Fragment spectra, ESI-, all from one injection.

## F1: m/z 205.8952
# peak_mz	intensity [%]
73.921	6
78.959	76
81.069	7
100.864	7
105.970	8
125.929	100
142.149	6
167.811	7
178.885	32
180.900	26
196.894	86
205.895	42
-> Reads as inorganic or metal-containing ion. tR 13.3 min. Collision energy 40.

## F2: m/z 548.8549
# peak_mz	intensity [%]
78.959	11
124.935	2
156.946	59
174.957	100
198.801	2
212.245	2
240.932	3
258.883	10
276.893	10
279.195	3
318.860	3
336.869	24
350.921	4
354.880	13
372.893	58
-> Reads as inorganic or metal-containing ion. The spectrum may be mixed. tR 13.4 min. Collision energy 40.

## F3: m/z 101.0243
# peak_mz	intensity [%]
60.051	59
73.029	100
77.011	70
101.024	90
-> Best ion formula, uncertain: C4H5O3-. The spectrum may be mixed. tR 13.4 min. Collision energy 40.

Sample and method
Acquired on: Thermo Q Exactive HF-X Orbitrap
Run type: pooled QC
Method: negative ion data-dependent MS/MS
Sample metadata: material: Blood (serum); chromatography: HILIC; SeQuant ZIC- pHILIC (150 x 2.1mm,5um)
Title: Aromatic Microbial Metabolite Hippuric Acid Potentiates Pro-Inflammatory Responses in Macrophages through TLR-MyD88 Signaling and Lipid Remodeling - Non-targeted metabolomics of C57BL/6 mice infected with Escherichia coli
